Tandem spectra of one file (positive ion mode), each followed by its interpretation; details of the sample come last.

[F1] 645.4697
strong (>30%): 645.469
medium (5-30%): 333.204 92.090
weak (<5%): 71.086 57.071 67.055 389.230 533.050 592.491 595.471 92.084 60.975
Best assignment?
Best ion formula, uncertain: C37H66NaO7+. Confidence 0.74. Collision energy 27.5.
Peaks:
m/z 57.071 C4H9+
m/z 67.055 C5H7+
m/z 71.086 C5H11+
m/z 333.204 C18H30NaO4+
m/z 389.230 C21H34NaO5+
m/z 645.469 C37H66NaO7+ precursor

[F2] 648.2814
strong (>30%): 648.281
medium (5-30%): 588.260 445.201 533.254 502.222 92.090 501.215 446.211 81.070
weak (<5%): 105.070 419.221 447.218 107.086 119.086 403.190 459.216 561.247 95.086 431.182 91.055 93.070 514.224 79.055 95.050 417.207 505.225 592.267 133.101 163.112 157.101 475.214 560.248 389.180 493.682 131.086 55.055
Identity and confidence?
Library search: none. Tentative formulas, best first: C31H47NNaO10S+, score 0.20; C36H42NO10+, score 0.13. Precursor loses C2H4O2 to 588.260. Small ions: 163.112 C11H15O+, 133.101 C10H13+, 119.086 C9H11+, 107.086 C8H11+, 105.070 C8H9+, 95.086 C7H11+, 95.050 C6H7O+, 93.070 C7H9+, 91.055 C7H7+, 81.070 C6H9+, 79.055 C6H7+. Collision energy 27.5.

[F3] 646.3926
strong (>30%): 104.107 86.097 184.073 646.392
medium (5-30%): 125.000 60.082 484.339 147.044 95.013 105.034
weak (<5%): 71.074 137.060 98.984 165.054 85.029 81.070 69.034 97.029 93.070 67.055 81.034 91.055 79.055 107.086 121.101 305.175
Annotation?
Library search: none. Tentative formulas, best first: C34H57NNaO9+, score 0.21. Small ions: 104.107 C5H14NO+, 95.013 C5H3O2+, 86.097 C5H12N+. Commonly read as 104.107 (choline), though other structures fit. Collision energy 27.5.

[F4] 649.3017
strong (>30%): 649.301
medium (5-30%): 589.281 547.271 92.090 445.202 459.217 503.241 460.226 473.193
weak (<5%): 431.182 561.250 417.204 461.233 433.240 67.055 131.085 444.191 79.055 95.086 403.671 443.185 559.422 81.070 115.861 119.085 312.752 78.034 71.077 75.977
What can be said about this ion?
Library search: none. Formula: undetermined. Precursor loses C2H4O2 to 589.281. Small ions: 131.085 C10H11+, 119.085 C9H11+, 95.086 C7H11+, 81.070 C6H9+. Collision energy 27.5.

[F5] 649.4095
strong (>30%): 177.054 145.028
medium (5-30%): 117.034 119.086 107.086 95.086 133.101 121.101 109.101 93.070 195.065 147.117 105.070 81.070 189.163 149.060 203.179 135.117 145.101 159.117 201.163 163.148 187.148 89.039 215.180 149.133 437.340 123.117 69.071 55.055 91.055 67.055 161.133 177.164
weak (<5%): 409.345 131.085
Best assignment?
Tentatively Eucalyptolic acid, COc1cc(C=CC(=O)OC2C(O)CC3(C)C(CCC4(C)C3CC=C3C5CC(C)(C)CCC5(C(=O)O)CCC34C)C2(C)C)ccc1O or a related isomer (C40H56O7, [M+H]+). Class: Prenol lipids. Confidence 0.52. Collision energy 27.5.
Peaks:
m/z 55.055 C4H7+
m/z 67.055 C5H7+
m/z 69.071 C5H9+
m/z 81.070 C6H9+
m/z 89.039 C7H5+
m/z 91.055 C7H7+
m/z 93.070 C7H9+
m/z 95.086 C7H11+
m/z 105.070 C8H9+
m/z 107.086 C8H11+
m/z 109.101 C8H13+
m/z 117.034 C8H5O+
m/z 119.086 C9H11+
m/z 121.101 C9H13+
m/z 123.117 C9H15+
m/z 131.085 C10H11+
m/z 133.101 C10H13+
m/z 135.117 C10H15+
m/z 145.028 C9H5O2+
m/z 145.101 C11H13+
m/z 147.117 C11H15+
m/z 149.060 C9H9O2+
m/z 149.133 C11H17+
m/z 159.117 C12H15+
m/z 161.133 C12H17+
m/z 163.148 C12H19+
m/z 177.054 C10H9O3+
m/z 177.164 C13H21+
m/z 187.148 C14H19+
m/z 189.163 C14H21+
m/z 195.065 C10H11O4+
m/z 201.163 C15H21+
m/z 203.179 C15H23+
m/z 215.180 C16H23+

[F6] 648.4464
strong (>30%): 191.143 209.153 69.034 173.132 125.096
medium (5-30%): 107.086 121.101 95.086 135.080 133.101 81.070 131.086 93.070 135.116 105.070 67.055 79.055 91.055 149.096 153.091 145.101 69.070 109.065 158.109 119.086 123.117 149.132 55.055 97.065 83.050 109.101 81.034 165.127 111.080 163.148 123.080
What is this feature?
Best ion formula, uncertain: C37H62NO8+. Confidence 0.63. Collision energy 27.5.
Peaks:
m/z 55.055 C4H7+
m/z 67.055 C5H7+
m/z 69.034 C4H5O+
m/z 69.070 C5H9+
m/z 79.055 C6H7+
m/z 81.034 C5H5O+
m/z 81.070 C6H9+
m/z 83.050 C5H7O+
m/z 91.055 C7H7+
m/z 93.070 C7H9+
m/z 95.086 C7H11+
m/z 97.065 C6H9O+
m/z 105.070 C8H9+
m/z 107.086 C8H11+
m/z 109.065 C7H9O+
m/z 109.101 C8H13+
m/z 111.080 C7H11O+
m/z 119.086 C9H11+
m/z 121.101 C9H13+
m/z 123.080 C8H11O+
m/z 123.117 C9H15+
m/z 125.096 C8H13O+
m/z 131.086 C10H11+
m/z 133.101 C10H13+
m/z 135.080 C9H11O+
m/z 135.116 C10H15+
m/z 145.101 C11H13+
m/z 149.096 C10H13O+
m/z 149.132 C11H17+
m/z 153.091 C9H13O2+
m/z 163.148 C12H19+
m/z 165.127 C11H17O+
m/z 173.132 C13H17+
m/z 191.143 C13H19O+
m/z 209.153 C13H21O2+

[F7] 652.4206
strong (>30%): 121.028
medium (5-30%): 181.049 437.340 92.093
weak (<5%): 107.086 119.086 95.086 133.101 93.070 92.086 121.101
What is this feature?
Best ion formula, uncertain: C39H58NO7+. Confidence 0.83. Collision energy 27.5.
Peaks:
m/z 107.086 C8H11+
m/z 119.086 C9H11+
m/z 121.028 C7H5O2+
m/z 181.049 C9H9O4+

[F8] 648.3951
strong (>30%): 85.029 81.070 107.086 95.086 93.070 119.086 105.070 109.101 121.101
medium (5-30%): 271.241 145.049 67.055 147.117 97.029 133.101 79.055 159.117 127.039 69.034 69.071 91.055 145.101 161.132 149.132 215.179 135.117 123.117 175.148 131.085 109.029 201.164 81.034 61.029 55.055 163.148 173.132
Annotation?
Tentatively Lyciumoside I, C=CC(C)(CCC=C(C)CCC=C(C)CCC=C(C)COC1OC(CO)C(O)C(O)C1O)OC1OC(CO)C(O)C(O)C1O or a related isomer (C32H54O12, [M+NH4]+). Class: Prenol lipids. Confidence 0.53. Collision energy 27.5.
Peaks:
m/z 55.055 C4H7+
m/z 61.029 C2H5O2+
m/z 67.055 C5H7+
m/z 69.034 C4H5O+
m/z 69.071 C5H9+
m/z 79.055 C6H7+
m/z 81.034 C5H5O+
m/z 81.070 C6H9+
m/z 85.029 C4H5O2+
m/z 91.055 C7H7+
m/z 93.070 C7H9+
m/z 95.086 C7H11+
m/z 97.029 C5H5O2+
m/z 105.070 C8H9+
m/z 107.086 C8H11+
m/z 109.029 C6H5O2+
m/z 109.101 C8H13+
m/z 119.086 C9H11+
m/z 121.101 C9H13+
m/z 123.117 C9H15+
m/z 127.039 C6H7O3+
m/z 131.085 C10H11+
m/z 133.101 C10H13+
m/z 135.117 C10H15+
m/z 145.049 C6H9O4+
m/z 145.101 C11H13+
m/z 147.117 C11H15+
m/z 149.132 C11H17+
m/z 159.117 C12H15+
m/z 161.132 C12H17+
m/z 163.148 C12H19+
m/z 173.132 C13H17+
m/z 175.148 C13H19+
m/z 201.164 C15H21+
m/z 215.179 C16H23+
m/z 271.241 C20H31+

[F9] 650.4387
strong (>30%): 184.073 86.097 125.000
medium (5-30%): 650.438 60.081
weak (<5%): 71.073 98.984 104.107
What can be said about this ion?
Likely the lipid PC 25:1;O (C33H65NO9P, [M]+). Confidence 0.70. Collision energy 27.5.
Peaks:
m/z 60.081 C3H10N+
m/z 86.097 C5H12N+
m/z 125.000 C2H6O4P+
m/z 184.073 C5H15NO4P+
m/z 650.438 C33H65NO9P+ precursor

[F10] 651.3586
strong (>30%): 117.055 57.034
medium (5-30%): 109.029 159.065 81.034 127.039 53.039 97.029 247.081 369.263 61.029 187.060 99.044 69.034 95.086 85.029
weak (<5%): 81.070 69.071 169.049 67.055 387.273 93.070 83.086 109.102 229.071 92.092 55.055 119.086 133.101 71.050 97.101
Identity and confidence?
Likely formula C31H54O14 ([M+H]+, ion C31H55O14+). Confidence 0.83. Collision energy 27.5.
Peaks:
m/z 53.039 C4H5+
m/z 57.034 C3H5O+
m/z 61.029 C2H5O2+
m/z 69.034 C4H5O+
m/z 69.071 C5H9+
m/z 81.034 C5H5O+
m/z 81.070 C6H9+
m/z 85.029 C4H5O2+
m/z 95.086 C7H11+
m/z 97.029 C5H5O2+
m/z 99.044 C5H7O2+
m/z 109.029 C6H5O2+
m/z 117.055 C5H9O3+
m/z 127.039 C6H7O3+
m/z 159.065 C7H11O4+
m/z 187.060 C8H11O5+
m/z 247.081 C10H15O7+
m/z 369.263 C21H37O5+

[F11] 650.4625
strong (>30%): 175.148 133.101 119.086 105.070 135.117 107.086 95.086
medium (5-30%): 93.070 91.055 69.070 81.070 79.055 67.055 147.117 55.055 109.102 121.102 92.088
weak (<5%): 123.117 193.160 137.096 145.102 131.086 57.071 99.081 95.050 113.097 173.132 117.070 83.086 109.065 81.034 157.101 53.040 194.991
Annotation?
Likely formula C37H60O8 ([M+NH4]+, ion C37H64NO8+). Confidence 0.78. Collision energy 27.5.
Peaks:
m/z 55.055 C4H7+
m/z 67.055 C5H7+
m/z 69.070 C5H9+
m/z 79.055 C6H7+
m/z 81.070 C6H9+
m/z 91.055 C7H7+
m/z 93.070 C7H9+
m/z 95.086 C7H11+
m/z 105.070 C8H9+
m/z 107.086 C8H11+
m/z 109.102 C8H13+
m/z 119.086 C9H11+
m/z 121.102 C9H13+
m/z 123.117 C9H15+
m/z 133.101 C10H13+
m/z 135.117 C10H15+
m/z 137.096 C9H13O+
m/z 147.117 C11H15+
m/z 175.148 C13H19+
m/z 193.160 C13H21O+

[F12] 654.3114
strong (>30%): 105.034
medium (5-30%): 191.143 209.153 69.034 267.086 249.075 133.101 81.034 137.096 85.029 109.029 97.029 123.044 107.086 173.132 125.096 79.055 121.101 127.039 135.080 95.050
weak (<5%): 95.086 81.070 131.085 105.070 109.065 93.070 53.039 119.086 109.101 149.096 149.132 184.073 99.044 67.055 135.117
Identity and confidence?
Likely formula C32H44O13 ([M+NH4]+, ion C32H48NO13+). Confidence 0.76. Collision energy 27.5.
Peaks:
m/z 69.034 C4H5O+
m/z 79.055 C6H7+
m/z 81.034 C5H5O+
m/z 81.070 C6H9+
m/z 85.029 C4H5O2+
m/z 95.050 C6H7O+
m/z 95.086 C7H11+
m/z 97.029 C5H5O2+
m/z 105.034 C7H5O+
m/z 107.086 C8H11+
m/z 109.029 C6H5O2+
m/z 121.101 C9H13+
m/z 123.044 C7H7O2+
m/z 125.096 C8H13O+
m/z 127.039 C6H7O3+
m/z 133.101 C10H13+
m/z 135.080 C9H11O+
m/z 137.096 C9H13O+
m/z 173.132 C13H17+
m/z 191.143 C13H19O+
m/z 209.153 C13H21O2+
m/z 249.075 C13H13O5+
m/z 267.086 C13H15O6+

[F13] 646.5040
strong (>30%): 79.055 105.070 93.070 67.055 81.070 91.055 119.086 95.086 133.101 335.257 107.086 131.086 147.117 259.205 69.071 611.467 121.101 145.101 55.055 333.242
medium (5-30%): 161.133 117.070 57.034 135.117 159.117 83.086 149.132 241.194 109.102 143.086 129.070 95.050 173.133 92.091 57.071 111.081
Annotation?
Best ion formula, uncertain: C39H68NO6+. Collision energy 27.5.
Peaks:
m/z 55.055 C4H7+
m/z 57.034 C3H5O+
m/z 57.071 C4H9+
m/z 67.055 C5H7+
m/z 69.071 C5H9+
m/z 79.055 C6H7+
m/z 81.070 C6H9+
m/z 83.086 C6H11+
m/z 91.055 C7H7+
m/z 93.070 C7H9+
m/z 95.050 C6H7O+
m/z 95.086 C7H11+
m/z 105.070 C8H9+
m/z 107.086 C8H11+
m/z 109.102 C8H13+
m/z 111.081 C7H11O+
m/z 117.070 C9H9+
m/z 119.086 C9H11+
m/z 121.101 C9H13+
m/z 129.070 C10H9+
m/z 131.086 C10H11+
m/z 133.101 C10H13+
m/z 135.117 C10H15+
m/z 143.086 C11H11+
m/z 145.101 C11H13+
m/z 147.117 C11H15+
m/z 159.117 C12H15+
m/z 161.133 C12H17+
m/z 173.133 C13H17+
m/z 241.194 C18H25+
m/z 259.205 C18H27O+
m/z 333.242 C21H33O3+
m/z 611.467 C39H63O5+

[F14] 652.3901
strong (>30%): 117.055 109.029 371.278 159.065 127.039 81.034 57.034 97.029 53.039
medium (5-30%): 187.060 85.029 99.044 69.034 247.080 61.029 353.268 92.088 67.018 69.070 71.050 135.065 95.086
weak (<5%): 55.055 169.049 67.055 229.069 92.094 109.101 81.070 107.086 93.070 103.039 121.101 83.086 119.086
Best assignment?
Best ion formula, uncertain: C31H58NO13+. Confidence 0.83. Collision energy 27.5.
Peaks:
m/z 53.039 C4H5+
m/z 57.034 C3H5O+
m/z 61.029 C2H5O2+
m/z 67.018 C4H3O+
m/z 69.034 C4H5O+
m/z 69.070 C5H9+
m/z 71.050 C4H7O+
m/z 81.034 C5H5O+
m/z 85.029 C4H5O2+
m/z 95.086 C7H11+
m/z 97.029 C5H5O2+
m/z 99.044 C5H7O2+
m/z 109.029 C6H5O2+
m/z 117.055 C5H9O3+
m/z 127.039 C6H7O3+
m/z 135.065 C5H11O4+
m/z 159.065 C7H11O4+
m/z 187.060 C8H11O5+
m/z 371.278 C21H39O5+

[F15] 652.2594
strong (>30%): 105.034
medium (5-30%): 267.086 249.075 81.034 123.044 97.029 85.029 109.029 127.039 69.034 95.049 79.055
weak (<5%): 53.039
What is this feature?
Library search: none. Tentative formulas, best first: C31H42NO14+, score 0.76. If right, neutral C31H38O14, [M+NH4]+. Under C31H42NO14+: fragments: 267.086 C13H15O6+, 249.075 C13H13O5+, 127.039 C6H7O3+, 123.044 C7H7O2+, 109.029 C6H5O2+, 105.034 C7H5O+, 97.029 C5H5O2+, 95.049 C6H7O+, 85.029 C4H5O2+, 81.034 C5H5O+, 79.055 C6H7+, 69.034 C4H5O+. Collision energy 27.5.

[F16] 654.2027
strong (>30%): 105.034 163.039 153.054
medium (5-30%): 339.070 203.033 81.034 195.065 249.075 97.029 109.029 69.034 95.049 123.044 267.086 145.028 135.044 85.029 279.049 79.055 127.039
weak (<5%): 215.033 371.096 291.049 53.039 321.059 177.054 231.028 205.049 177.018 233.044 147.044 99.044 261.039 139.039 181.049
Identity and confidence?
Best ion formula, uncertain: C29H36NO16+. Confidence 0.82. Collision energy 27.5.
Peaks:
m/z 53.039 C4H5+
m/z 69.034 C4H5O+
m/z 79.055 C6H7+
m/z 81.034 C5H5O+
m/z 85.029 C4H5O2+
m/z 95.049 C6H7O+
m/z 97.029 C5H5O2+
m/z 105.034 C7H5O+
m/z 109.029 C6H5O2+
m/z 123.044 C7H7O2+
m/z 127.039 C6H7O3+
m/z 135.044 C8H7O2+
m/z 145.028 C9H5O2+
m/z 153.054 C8H9O3+
m/z 163.039 C9H7O3+
m/z 177.054 C10H9O3+
m/z 195.065 C10H11O4+
m/z 203.033 C11H7O4+
m/z 215.033 C12H7O4+
m/z 249.075 C13H13O5+
m/z 291.049 C14H11O7+
m/z 339.070 C15H15O9+

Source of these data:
Species named by the depositors: Prunus persica
Mass spectrometer: Q Exactive
Title: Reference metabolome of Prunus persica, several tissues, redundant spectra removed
